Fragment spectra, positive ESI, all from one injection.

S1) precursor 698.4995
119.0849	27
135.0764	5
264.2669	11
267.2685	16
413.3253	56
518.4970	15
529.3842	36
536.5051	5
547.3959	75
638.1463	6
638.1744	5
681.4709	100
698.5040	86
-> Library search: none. Candidate ion formulas, none certain: C42H68NO7+ 0.63. Assuming C42H68NO7+: main product ions: 681.4709 C42H65O7+, 547.3959 C33H55O6+, 529.3842 C33H53O5+, 518.4970 C34H64NO2+, 413.3253 C24H45O5+, 267.2685 C18H35O+, 264.2669 C18H34N+, 119.0849 C9H11+. Neutral losses: NH3 to 681.4709. Elutes at 5.9 min.

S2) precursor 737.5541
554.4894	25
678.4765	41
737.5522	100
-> Ion formula C40H79N2NaO6P+; adduct and structure open. Elutes at 5.7 min.

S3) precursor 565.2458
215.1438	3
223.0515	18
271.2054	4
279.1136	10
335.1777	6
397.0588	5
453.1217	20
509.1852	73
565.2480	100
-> Ion formula probably C29H43O7P2+. Confidence 0.58. Elutes at 4.8 min.
Fragment ions: 565.2480 C29H43O7P2+ precursor; 509.1852 C25H35O7P2+; 453.1217 C21H27O7P2+; 397.0588 C17H19O7P2+; 271.2054 C19H27O+; 223.0515 C11H12O3P+; 215.1438 C15H19O+

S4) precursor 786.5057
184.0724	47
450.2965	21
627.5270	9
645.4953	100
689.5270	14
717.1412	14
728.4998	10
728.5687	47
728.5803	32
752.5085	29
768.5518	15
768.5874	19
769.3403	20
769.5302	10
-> Ion formula probably C45H73NO8P+. Elutes at 5.5 min.

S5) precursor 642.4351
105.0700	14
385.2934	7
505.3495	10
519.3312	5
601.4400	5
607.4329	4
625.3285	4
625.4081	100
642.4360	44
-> Ion formula probably C38H60NO7+. Confidence 0.51. Elutes at 5.0 min.
Structure candidates for C38H56O7 [M+NH4]+, most likely first: CCCCCCCCCCCCCCCC(=O)OCC(O)C1OC(c2ccc(C)cc2)OC2COC(c3ccc(C)cc3)OC21 (in silico), p=0.10; none of these, p=0.90
Fragment ions: 642.4360 C38H60NO7+ precursor; 625.4081 C38H57O7+; 519.3312 C30H47O7+; 505.3495 C30H49O6+; 385.2934 C22H41O5+; 105.0700 C8H9+

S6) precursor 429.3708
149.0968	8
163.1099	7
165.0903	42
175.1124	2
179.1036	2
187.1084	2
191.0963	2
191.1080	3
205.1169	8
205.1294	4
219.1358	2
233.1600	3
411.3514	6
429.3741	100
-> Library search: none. Candidate ion formulas, none certain: C29H49O2+ 0.59. Assuming C29H49O2+: fragments: 191.1080 C12H15O2+, 175.1124 C12H15O+, 165.0903 C10H13O2+, 149.0968 C10H13O+. Elutes at 5.9 min.

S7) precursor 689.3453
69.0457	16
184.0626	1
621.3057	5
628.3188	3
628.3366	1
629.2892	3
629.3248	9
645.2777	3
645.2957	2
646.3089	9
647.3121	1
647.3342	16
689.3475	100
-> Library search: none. Formula: undetermined. Neutral losses: C2H2O to 647.3342, C2H4O2 to 629.3248. Low-mass fragments fit 69.0457 C3H5N2+. Elutes at 4.8 min.

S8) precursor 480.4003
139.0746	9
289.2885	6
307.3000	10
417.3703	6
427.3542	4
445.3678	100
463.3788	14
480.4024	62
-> Ion C29H54NO4+, likely [M+NH4]+ of C29H50O4; structure open. Confidence 0.81. Elutes at 5.1 min.
Structure candidates for C29H50O4 [M+NH4]+, most likely first: Alpha-Tocospiro A, CC(=O)C1(O)C(C)=C(C)C(=O)C12CCC(C)(CCCC(C)CCCC(C)CCCC(C)C)O2, p=0.19; CC1=C(C)C(=O)C2(CCC(C)(O)CCCC(C)CCCC(C)CCCC(C)C)OC2(C)C1=O, p=0.12; CC(=O)C12OC(C)(CCCC(C)CCCC(C)CCCC(C)C)CCC1(O)C(=O)C(C)=C2C, p=0.07; none of these, p=0.62
Fragment ions: 480.4024 C29H54NO4+ precursor; 463.3788 C29H51O4+; 445.3678 C29H49O3+; 427.3542 C29H47O2+; 417.3703 C28H49O2+; 307.3000 C21H39O+; 289.2885 C21H37+; 139.0746 C8H11O2+

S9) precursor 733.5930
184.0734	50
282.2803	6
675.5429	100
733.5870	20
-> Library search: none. Candidate ion formulas, none certain: C40H81N2O9+ 0.15. Elutes at 5.1 min.

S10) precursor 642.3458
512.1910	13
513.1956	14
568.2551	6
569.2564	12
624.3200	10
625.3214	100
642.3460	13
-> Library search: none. Formula: undetermined. Neutral losses: NH3 to 625.3214. Elutes at 4.8 min.

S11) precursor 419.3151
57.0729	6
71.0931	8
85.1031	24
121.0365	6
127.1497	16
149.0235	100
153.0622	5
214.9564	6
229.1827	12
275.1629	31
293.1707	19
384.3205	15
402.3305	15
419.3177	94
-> Ion formula probably C26H43O4+. This ion alone may not settle the call. Confidence 0.80. Elutes at 5.0 min.
Fragment ions: 419.3177 C26H43O4+ precursor; 275.1629 C17H23O3+; 149.0235 C8H5O3+

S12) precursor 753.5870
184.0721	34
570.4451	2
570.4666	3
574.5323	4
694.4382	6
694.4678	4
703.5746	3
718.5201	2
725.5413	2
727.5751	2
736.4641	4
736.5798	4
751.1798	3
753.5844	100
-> Ion C43H82N2O6P+, likely [M+H]+ of C43H81N2O6P; structure open. A better scan would help confirm this. Confidence 0.74. Elutes at 5.7 min.
Fragment ions: 753.5844 C43H82N2O6P+ precursor; 727.5751 C41H80N2O6P+; 703.5746 C39H80N2O6P+; 570.4666 C33H65NO4P+; 184.0721 C5H15NO4P+

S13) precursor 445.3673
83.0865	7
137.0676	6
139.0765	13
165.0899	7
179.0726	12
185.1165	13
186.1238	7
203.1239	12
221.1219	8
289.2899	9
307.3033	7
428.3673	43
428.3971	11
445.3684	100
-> Ion formula probably C29H49O3+. Confidence 0.56. Elutes at 5.6 min.
Fragment ions: 445.3684 C29H49O3+ precursor; 289.2899 C21H37+; 185.1165 C10H17O3+; 165.0899 C10H13O2+; 139.0765 C8H11O2+; 83.0865 C6H11+

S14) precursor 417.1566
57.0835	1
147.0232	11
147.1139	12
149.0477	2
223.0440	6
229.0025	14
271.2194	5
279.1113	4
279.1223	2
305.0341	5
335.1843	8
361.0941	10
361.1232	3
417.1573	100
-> Tentatively CC(C)(C)c1ccc(OP2OCC3(COP(O)OC3)CO2)c(C(C)(C)C)c1 (C19H30O6P2, [M+H]+). A better scan would help confirm this. Confidence 0.52. Elutes at 5.2 min.
Structure candidates for C19H30O6P2 [M+H]+, most likely first: CC(C)(C)c1ccc(OP2OCC3(COP(O)OC3)CO2)c(C(C)(C)C)c1, p=0.52; none of these, p=0.48
Fragment ions: 417.1573 C19H31O6P2+ precursor; 361.0941 C15H23O6P2+; 305.0341 C11H15O6P2+; 279.1113 C8H25O6P2+; 229.0025 C5H11O6P2+

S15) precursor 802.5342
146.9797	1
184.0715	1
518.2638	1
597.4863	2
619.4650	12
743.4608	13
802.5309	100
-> Probably PC 36:5, C44H78NO8P, as [M+Na]+. Confidence 0.86. Elutes at 5.5 min.
Fragment ions: 802.5309 C44H78NNaO8P+ precursor; 743.4608 C41H69NaO8P+; 518.2638 C26H42NNaO6P+

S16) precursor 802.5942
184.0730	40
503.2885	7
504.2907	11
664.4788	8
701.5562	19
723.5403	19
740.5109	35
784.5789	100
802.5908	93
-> Tentatively the lipid PC 36:2;O (C44H84NO9P, [M+H]+). A better scan would help confirm this. Confidence 0.69. Elutes at 5.2 min.
Fragment ions: 802.5908 C44H85NO9P+ precursor; 784.5789 C44H83NO8P+; 184.0730 C5H15NO4P+

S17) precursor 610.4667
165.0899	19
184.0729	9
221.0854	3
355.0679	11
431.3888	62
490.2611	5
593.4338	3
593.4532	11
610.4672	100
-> Tentatively Cc1c(C)c2c(c(C)c1OC1OC(CO)C(O)C(O)C1O)CCC(C)(CCCC(C)CCCC(C)CCCC(C)C)O2 or a related isomer (C35H60O7, [M+NH4]+). Class: Prenol lipids. Confidence 0.64. Elutes at 5.0 min.
Structure candidates for C35H60O7 [M+NH4]+, most likely first: Cc1c(C)c2c(c(C)c1OC1OC(CO)C(O)C(O)C1O)CCC(C)(CCCC(C)CCCC(C)CCCC(C)C)O2, p=0.64; Cc1c(C)c2c(c(C)c1OC1OC(C(O)CO)C(O)C1O)CCC(C)(CCCC(C)CCCC(C)CCCC(C)C)O2, p=0.05; none of these, p=0.31
Fragment ions: 610.4672 C35H64NO7+ precursor; 431.3888 C29H51O2+; 165.0899 C10H13O2+

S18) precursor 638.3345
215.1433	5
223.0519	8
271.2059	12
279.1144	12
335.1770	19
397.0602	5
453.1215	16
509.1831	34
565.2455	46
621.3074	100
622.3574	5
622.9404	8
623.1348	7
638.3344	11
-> Ion formula probably C33H54NO7P2+. Confidence 0.59. Elutes at 4.8 min.
Structure candidates for C33H50O7P2 [M+NH4]+, most likely first: CC(C)(C)c1ccc(OP2OCC3(CO2)COP(=O)(Oc2ccc(C(C)(C)C)cc2C(C)(C)C)OC3)c(C(C)(C)C)c1, p=0.30; none of these, p=0.70
Fragment ions: 638.3344 C33H54NO7P2+ precursor; 621.3074 C33H51O7P2+; 565.2455 C29H43O7P2+; 509.1831 C25H35O7P2+; 453.1215 C21H27O7P2+; 397.0602 C17H19O7P2+; 271.2059 C19H27O+; 223.0519 C11H12O3P+; 215.1433 C15H19O+

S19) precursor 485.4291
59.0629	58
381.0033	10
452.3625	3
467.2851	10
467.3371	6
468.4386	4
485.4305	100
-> Ion formula C28H57N2O4+; adduct and structure open. This ion alone may not settle the call. Elutes at 5.6 min.

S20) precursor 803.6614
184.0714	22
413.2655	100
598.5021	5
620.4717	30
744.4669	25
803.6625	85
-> Tentatively the lipid SM 40:1;O3 (C45H91N2O7P, [M+H]+). Confidence 0.63. Elutes at 5.4 min.

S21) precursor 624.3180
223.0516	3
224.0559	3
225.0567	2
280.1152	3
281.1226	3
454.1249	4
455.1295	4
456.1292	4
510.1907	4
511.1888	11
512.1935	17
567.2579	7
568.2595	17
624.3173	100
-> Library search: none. Candidate ion formulas, none certain: C32H50NO9S+ 0.11. Neutral losses: C4H8 to 568.2595. Elutes at 4.8 min.

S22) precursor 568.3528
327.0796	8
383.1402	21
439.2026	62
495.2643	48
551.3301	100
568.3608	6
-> Ion C34H51NO4P+, likely [M+NH4]+ of C34H47O4P; structure open. Confidence 0.90. Elutes at 5.7 min.
Structure candidates for C34H47O4P [M+NH4]+, most likely first: bis(2,4-ditert-butylphenyl) phenyl phosphate, CC(C)(C)c1ccc(OP(=O)(Oc2ccccc2)Oc2ccc(C(C)(C)C)cc2C(C)(C)C)c(C(C)(C)C)c1, p=0.22; CC(C)(C)c1ccc(OP(=O)(Oc2ccc(C(C)(C)C)cc2)Oc2ccc(C(C)(C)C)cc2C(C)(C)C)cc1 (in silico), p=0.12; none of these, p=0.66
Fragment ions: 568.3608 C34H51NO4P+ precursor; 551.3301 C34H48O4P+; 495.2643 C30H40O4P+; 439.2026 C26H32O4P+; 383.1402 C22H24O4P+; 327.0796 C18H16O4P+

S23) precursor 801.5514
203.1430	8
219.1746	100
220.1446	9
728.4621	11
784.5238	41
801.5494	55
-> Tentatively Irganox 3114, CC(C)(C)c1cc(Cn2c(=O)n(Cc3cc(C(C)(C)C)c(O)c(C(C)(C)C)c3)c(=O)n(Cc3cc(C(C)(C)C)c(O)c(C(C)(C)C)c3)c2=O)cc(C(C)(C)C)c1O (C48H69N3O6, [M+NH4]+). Class: Benzene and substituted derivatives. Confidence 0.66. Elutes at 5.7 min.
Structure candidates for C48H69N3O6 [M+NH4]+, most likely first: Irganox 3114, CC(C)(C)c1cc(Cn2c(=O)n(Cc3cc(C(C)(C)C)c(O)c(C(C)(C)C)c3)c(=O)n(Cc3cc(C(C)(C)C)c(O)c(C(C)(C)C)c3)c2=O)cc(C(C)(C)C)c1O, p=0.66; none of these, p=0.34
Fragment ions: 801.5494 C48H73N4O6+ precursor; 784.5238 C48H70N3O6+; 728.4621 C44H62N3O6+; 220.1446 C12H18N3O+; 219.1746 C15H23O+; 203.1430 C14H19O+

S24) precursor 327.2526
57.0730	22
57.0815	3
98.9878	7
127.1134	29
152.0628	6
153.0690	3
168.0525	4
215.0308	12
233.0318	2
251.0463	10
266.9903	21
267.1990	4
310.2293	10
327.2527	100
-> Ion formula probably C19H35O4+. A better scan would help confirm this. Elutes at 5.5 min.

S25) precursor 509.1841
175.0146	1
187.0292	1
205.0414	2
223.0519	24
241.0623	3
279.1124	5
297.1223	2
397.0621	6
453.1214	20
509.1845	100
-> Reads as metal adduct ion. Confidence 0.66. Elutes at 4.8 min.

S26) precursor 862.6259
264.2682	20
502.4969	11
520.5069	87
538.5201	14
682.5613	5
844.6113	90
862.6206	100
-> Tentatively the lipid Hex2Cer 34:1;O2 (C46H87NO13, [M+H]+). Confidence 0.67. Elutes at 5.9 min.
Fragment ions: 862.6206 C46H88NO13+ precursor; 844.6113 C46H86NO12+; 682.5613 C40H76NO7+; 538.5201 C34H68NO3+; 520.5069 C34H66NO2+; 502.4969 C34H64NO+; 264.2682 C18H34N+

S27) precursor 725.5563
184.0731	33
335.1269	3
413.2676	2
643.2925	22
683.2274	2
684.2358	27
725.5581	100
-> Ion C41H78N2O6P+, likely [M+H]+ of C41H77N2O6P; structure open. Elutes at 5.0 min.

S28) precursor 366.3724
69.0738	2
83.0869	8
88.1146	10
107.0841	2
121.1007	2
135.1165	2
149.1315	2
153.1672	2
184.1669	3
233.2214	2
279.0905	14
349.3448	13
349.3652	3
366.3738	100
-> Ion formula C24H48NO+; adduct and structure open. A better scan would help confirm this. Elutes at 5.4 min.

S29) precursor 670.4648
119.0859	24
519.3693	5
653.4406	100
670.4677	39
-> Ion C40H64NO7+, likely [M+NH4]+ of C40H60O7; structure open. Confidence 0.79. Elutes at 5.4 min.
Structure candidates for C40H60O7 [M+NH4]+, most likely first: CCCCCCCCCCCCCCCCCC(=O)OCC(O)C1OC(c2ccc(C)cc2)OC2COC(c3ccc(C)cc3)OC21, p=0.30; CCCCCCCCCCCCCCCCCC(=O)OCC(O)C1OC(c2ccc(C)c(C)c2)OC2COC(c3ccccc3)OC21 (in silico), p=0.03; CCCCCCCCCCCCCCCC(=O)OCC(O)C1OC(c2ccc(CC)cc2)OC2COC(c3ccc(CC)cc3)OC21 (in silico), p=0.03; none of these, p=0.64
Fragment ions: 670.4677 C40H64NO7+ precursor; 653.4406 C40H61O7+; 519.3693 C31H51O6+; 119.0859 C9H11+

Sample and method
Sample: run type: pooled QC; method: positive mode
Data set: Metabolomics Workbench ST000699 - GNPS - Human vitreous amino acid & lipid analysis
